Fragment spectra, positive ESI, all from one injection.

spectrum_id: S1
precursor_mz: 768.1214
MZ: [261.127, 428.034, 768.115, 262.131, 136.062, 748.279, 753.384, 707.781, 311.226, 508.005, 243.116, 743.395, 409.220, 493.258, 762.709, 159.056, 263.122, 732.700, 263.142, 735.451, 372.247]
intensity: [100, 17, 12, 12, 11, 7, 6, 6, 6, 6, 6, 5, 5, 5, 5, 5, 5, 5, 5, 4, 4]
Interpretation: Tentatively Coenzyme a, CC(C)(COP(=O)(O)OP(=O)(O)OCC1OC(n2cnc3c(N)ncnc32)C(O)C1OP(=O)(O)O)C(O)C(=O)NCCC(=O)NCCS (C21H36N7O16P3S, [M+H]+). Class: Purine nucleotides. Elutes at 14.5 min. CE 15.
Possible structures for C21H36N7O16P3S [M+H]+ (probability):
- Coenzyme a, CC(C)(COP(=O)(O)OP(=O)(O)OCC1OC(n2cnc3c(N)ncnc32)C(O)C1OP(=O)(O)O)C(O)C(=O)NCCC(=O)NCCS, p=57%
- CC(C)(COP(=O)(O)OP(=O)(O)OCC1OC(n2cnc3c(N)ncnc32)C(OP(=O)(O)O)C1O)C(O)C(=O)NCCC(=O)NCCS, p=24%
- CC(C)(CC(O)C(=O)NCCC(=O)NCCS)OP(=O)(O)OP(=O)(O)OCC1OC(n2cnc3c(N)ncnc32)C(O)C1OP(=O)(O)O, p=10%
- CC(C)(COP(=O)(OCC1OC(n2cnc3c(N)ncnc32)C(O)C1OP(=O)(O)O)OP(=O)(O)O)C(O)C(=O)NCCC(=O)NCCS, p=4%
- other, p=5%

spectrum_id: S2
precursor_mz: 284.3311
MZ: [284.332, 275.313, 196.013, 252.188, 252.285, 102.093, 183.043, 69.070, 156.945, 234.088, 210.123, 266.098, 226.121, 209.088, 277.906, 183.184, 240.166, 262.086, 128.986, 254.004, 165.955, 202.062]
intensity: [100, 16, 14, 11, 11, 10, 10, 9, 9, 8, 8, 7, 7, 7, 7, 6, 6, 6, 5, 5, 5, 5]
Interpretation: No confident formula. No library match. Elutes at 14.2 min. CE 15.

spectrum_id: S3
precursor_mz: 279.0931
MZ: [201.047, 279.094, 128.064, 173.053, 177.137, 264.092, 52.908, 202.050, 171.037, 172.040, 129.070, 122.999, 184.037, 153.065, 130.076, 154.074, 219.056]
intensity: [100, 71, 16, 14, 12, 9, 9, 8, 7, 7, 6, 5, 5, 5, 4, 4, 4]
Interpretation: Likely Triphenylphosphine oxide, O=P(c1ccccc1)(c1ccccc1)c1ccccc1 (C18H15OP, [M+H]+). Class: Benzene and substituted derivatives. Elutes at 15.0 min. CE 15.
Possible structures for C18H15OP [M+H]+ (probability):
- Triphenylphosphine oxide, O=P(c1ccccc1)(c1ccccc1)c1ccccc1, p=84%
- other, p=16%
Assigned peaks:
- 122.999 C6H4OP+
- 201.047 C12H10OP+ from *P(=O)(c1ccccc1)c1ccccc1
- 279.094 C18H16OP+ precursor

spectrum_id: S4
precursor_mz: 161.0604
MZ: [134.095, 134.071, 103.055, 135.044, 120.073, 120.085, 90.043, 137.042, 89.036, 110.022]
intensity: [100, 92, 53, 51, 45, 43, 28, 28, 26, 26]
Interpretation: Tentative composition C10H9O2+. This scan alone may not settle the call. Some main peaks are unassigned, so the spectrum may be mixed. Elutes at 14.2 min. CE 15.

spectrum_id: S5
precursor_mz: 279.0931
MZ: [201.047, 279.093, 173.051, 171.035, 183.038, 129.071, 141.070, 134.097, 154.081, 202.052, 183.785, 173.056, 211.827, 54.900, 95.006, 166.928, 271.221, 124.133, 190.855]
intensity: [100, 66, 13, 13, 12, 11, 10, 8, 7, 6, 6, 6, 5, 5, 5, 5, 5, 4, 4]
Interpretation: Tentatively Triphenylphosphine oxide, O=P(c1ccccc1)(c1ccccc1)c1ccccc1 (C18H15OP, [M+H]+). Class: Benzene and substituted derivatives. This scan alone may not settle the call. Elutes at 14.5 min. CE 15.
Possible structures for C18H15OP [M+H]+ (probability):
- Triphenylphosphine oxide, O=P(c1ccccc1)(c1ccccc1)c1ccccc1, p=57%
- 2-diphenylphosphanylphenol, Oc1ccccc1P(c1ccccc1)c1ccccc1, p=3%
- other, p=40%
Assigned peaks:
- 201.047 C12H10OP+ (C6H6 lost)
- 279.093 C18H16OP+ precursor

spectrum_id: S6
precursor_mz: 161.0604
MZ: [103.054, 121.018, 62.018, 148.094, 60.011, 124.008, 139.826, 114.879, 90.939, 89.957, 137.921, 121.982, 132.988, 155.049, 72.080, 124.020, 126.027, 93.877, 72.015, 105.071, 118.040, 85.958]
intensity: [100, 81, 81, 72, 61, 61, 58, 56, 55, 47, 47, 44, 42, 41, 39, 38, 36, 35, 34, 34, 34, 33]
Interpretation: Tentative composition C10H9O2+. This scan alone may not settle the call. Some main peaks are unassigned, so the spectrum may be mixed. Elutes at 14.2 min. CE 15.

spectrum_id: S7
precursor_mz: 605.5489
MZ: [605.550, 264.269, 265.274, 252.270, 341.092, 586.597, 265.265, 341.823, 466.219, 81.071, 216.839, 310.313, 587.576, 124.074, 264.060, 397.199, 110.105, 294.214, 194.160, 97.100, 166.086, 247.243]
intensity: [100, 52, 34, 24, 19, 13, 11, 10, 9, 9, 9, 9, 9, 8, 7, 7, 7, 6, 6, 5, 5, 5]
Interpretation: No confident formula. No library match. Elutes at 14.1 min. CE 15.

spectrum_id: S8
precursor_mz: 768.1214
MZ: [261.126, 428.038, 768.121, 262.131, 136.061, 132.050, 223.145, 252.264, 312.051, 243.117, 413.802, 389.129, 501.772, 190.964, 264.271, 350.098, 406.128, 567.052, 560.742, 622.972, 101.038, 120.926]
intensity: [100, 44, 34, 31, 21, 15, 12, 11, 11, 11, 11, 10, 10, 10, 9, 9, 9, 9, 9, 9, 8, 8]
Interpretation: Likely Coenzyme a, CC(C)(COP(=O)(O)OP(=O)(O)OCC1OC(n2cnc3c(N)ncnc32)C(O)C1OP(=O)(O)O)C(O)C(=O)NCCC(=O)NCCS (C21H36N7O16P3S, [M+H]+). Class: Purine nucleotides. Elutes at 14.5 min. CE 15.
Possible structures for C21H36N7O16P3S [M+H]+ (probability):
- Coenzyme a, CC(C)(COP(=O)(O)OP(=O)(O)OCC1OC(n2cnc3c(N)ncnc32)C(O)C1OP(=O)(O)O)C(O)C(=O)NCCC(=O)NCCS, p=77%
- CC(C)(COP(=O)(O)OP(=O)(O)OCC1OC(n2cnc3c(N)ncnc32)C(OP(=O)(O)O)C1O)C(O)C(=O)NCCC(=O)NCCS, p=9%
- CC(C)(COP(=O)(OCC1OC(n2cnc3c(N)ncnc32)C(O)C1OP(=O)(O)O)OP(=O)(O)O)C(O)C(=O)NCCC(=O)NCCS, p=7%
- CC(C)(CC(O)C(=O)NCCC(=O)NCCS)OP(=O)(O)OP(=O)(O)OCC1OC(n2cnc3c(N)ncnc32)C(O)C1OP(=O)(O)O, p=5%
- other, p=2%
Assigned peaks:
- 622.972 C13H18N6O15P3S+
- 768.121 C21H37N7O16P3S+ precursor

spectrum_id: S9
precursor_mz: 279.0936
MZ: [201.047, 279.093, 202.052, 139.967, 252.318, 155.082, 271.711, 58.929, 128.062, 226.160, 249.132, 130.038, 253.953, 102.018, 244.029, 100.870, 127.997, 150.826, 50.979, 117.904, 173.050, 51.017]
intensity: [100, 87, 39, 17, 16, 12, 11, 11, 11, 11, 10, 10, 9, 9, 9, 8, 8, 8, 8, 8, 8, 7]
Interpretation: Tentatively Triphenylphosphine oxide, O=P(c1ccccc1)(c1ccccc1)c1ccccc1 (C18H15OP, [M+H]+). Class: Benzene and substituted derivatives. Elutes at 14.3 min. CE 15.
Possible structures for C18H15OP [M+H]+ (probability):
- Triphenylphosphine oxide, O=P(c1ccccc1)(c1ccccc1)c1ccccc1, p=61%
- 2-diphenylphosphanylphenol, Oc1ccccc1P(c1ccccc1)c1ccccc1, p=4%
- 4-diphenylphosphanylphenol, Oc1ccc(P(c2ccccc2)c2ccccc2)cc1, p=3%
- other, p=32%
Assigned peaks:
- 201.047 C12H10OP+ (C6H6 lost)
- 279.093 C18H16OP+ precursor

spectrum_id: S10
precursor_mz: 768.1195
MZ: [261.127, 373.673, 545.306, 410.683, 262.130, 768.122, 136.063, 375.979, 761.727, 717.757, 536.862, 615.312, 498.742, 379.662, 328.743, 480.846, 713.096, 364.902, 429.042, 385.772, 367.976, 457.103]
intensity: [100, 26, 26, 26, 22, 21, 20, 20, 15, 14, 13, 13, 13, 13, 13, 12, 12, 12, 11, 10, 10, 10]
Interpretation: Tentatively Coenzyme a, CC(C)(COP(=O)(O)OP(=O)(O)OCC1OC(n2cnc3c(N)ncnc32)C(O)C1OP(=O)(O)O)C(O)C(=O)NCCC(=O)NCCS (C21H36N7O16P3S, [M+H]+). The spectrum may be mixed. Elutes at 14.7 min. CE 15.
Possible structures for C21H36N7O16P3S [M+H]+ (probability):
- Coenzyme a, CC(C)(COP(=O)(O)OP(=O)(O)OCC1OC(n2cnc3c(N)ncnc32)C(O)C1OP(=O)(O)O)C(O)C(=O)NCCC(=O)NCCS, p=57%
- CC(C)(CC(O)C(=O)NCCC(=O)NCCS)OP(=O)(O)OP(=O)(O)OCC1OC(n2cnc3c(N)ncnc32)C(O)C1OP(=O)(O)O, p=11%
- CC(C)(COP(=O)(O)OP(=O)(O)OCC1OC(n2cnc3c(N)ncnc32)C(OP(=O)(O)O)C1O)C(O)C(=O)NCCC(=O)NCCS, p=5%
- other, p=27%
Assigned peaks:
- 713.096 C20H36N4O16P3S+ (CHN3 lost)
- 768.122 C21H37N7O16P3S+ precursor

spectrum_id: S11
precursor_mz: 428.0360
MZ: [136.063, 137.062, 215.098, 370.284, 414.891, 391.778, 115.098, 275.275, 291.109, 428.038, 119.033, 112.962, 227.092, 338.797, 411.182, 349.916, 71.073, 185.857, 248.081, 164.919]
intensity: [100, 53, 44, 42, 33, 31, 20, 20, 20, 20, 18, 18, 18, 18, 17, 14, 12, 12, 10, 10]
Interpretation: Tentative composition C10H16N5O10P2+. Some main peaks are unassigned, so the spectrum may be mixed. Elutes at 14.6 min. CE 15.

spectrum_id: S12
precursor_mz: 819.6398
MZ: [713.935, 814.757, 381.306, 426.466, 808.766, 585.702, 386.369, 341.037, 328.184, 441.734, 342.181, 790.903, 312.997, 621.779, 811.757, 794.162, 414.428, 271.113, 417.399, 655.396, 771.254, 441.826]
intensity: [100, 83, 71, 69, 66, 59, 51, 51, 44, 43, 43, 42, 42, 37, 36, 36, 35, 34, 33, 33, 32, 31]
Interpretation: No confident formula. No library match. The spectrum may be mixed. Elutes at 14.7 min. CE 15.

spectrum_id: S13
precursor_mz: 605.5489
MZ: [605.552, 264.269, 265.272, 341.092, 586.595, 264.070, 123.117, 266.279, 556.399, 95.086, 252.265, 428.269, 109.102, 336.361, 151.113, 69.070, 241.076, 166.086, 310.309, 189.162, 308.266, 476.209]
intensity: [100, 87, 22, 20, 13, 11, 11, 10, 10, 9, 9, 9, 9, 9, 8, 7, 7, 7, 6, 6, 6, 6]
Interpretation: No confident formula. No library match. Elutes at 14.1 min. CE 15.

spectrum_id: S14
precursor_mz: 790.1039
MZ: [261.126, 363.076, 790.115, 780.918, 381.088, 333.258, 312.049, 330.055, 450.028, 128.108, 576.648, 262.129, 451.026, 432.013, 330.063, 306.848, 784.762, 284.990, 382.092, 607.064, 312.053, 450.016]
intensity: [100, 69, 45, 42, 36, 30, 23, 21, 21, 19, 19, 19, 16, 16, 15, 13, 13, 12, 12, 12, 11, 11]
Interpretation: Tentatively Coenzyme a, CC(C)(COP(=O)(O)OP(=O)(O)OCC1OC(n2cnc3c(N)ncnc32)C(O)C1OP(=O)(O)O)C(O)C(=O)NCCC(=O)NCCS (C21H36N7O16P3S, [M+Na]+). Elutes at 14.6 min. CE 15.
Possible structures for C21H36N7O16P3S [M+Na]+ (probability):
- Coenzyme a, CC(C)(COP(=O)(O)OP(=O)(O)OCC1OC(n2cnc3c(N)ncnc32)C(O)C1OP(=O)(O)O)C(O)C(=O)NCCC(=O)NCCS, p=61%
- CC(C)(COP(=O)(O)OP(=O)(O)OCC1OC(n2cnc3c(N)ncnc32)C(OP(=O)(O)O)C1O)C(O)C(=O)NCCC(=O)NCCS, p=14%
- CC(C)(CC(O)C(=O)NCCC(=O)NCCS)OP(=O)(O)OP(=O)(O)OCC1OC(n2cnc3c(N)ncnc32)C(O)C1OP(=O)(O)O, p=4%
- other, p=21%
Assigned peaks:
- 128.108 C7H14NO+

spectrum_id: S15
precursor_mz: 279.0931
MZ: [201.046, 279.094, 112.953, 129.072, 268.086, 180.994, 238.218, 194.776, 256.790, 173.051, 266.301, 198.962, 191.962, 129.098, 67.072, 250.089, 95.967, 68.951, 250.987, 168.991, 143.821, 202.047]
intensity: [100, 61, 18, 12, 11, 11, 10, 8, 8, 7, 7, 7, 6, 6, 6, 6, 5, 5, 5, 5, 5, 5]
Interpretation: Tentatively Triphenylphosphine oxide, O=P(c1ccccc1)(c1ccccc1)c1ccccc1 (C18H15OP, [M+H]+). Class: Benzene and substituted derivatives. Elutes at 14.5 min. CE 15.
Possible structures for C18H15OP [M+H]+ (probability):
- Triphenylphosphine oxide, O=P(c1ccccc1)(c1ccccc1)c1ccccc1, p=61%
- 2-diphenylphosphanylphenol, Oc1ccccc1P(c1ccccc1)c1ccccc1, p=4%
- other, p=35%
Assigned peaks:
- 201.046 C12H10OP+ (C6H6 lost)
- 279.094 C18H16OP+ precursor

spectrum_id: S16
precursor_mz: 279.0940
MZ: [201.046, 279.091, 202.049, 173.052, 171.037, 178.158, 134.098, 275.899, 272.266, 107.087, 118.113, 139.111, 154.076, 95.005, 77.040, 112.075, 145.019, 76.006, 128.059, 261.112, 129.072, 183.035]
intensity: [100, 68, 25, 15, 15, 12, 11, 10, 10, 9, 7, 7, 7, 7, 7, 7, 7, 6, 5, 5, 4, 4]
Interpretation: Tentatively Triphenylphosphine oxide, O=P(c1ccccc1)(c1ccccc1)c1ccccc1 (C18H15OP, [M+H]+). Class: Benzene and substituted derivatives. Elutes at 14.2 min. CE 15.
Possible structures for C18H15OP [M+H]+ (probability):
- Triphenylphosphine oxide, O=P(c1ccccc1)(c1ccccc1)c1ccccc1, p=67%
- other, p=33%
Assigned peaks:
- 201.046 C12H10OP+ (C6H6 lost)
- 279.091 C18H16OP+ precursor

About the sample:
Acquired on: Waters SYNAPT G2-S
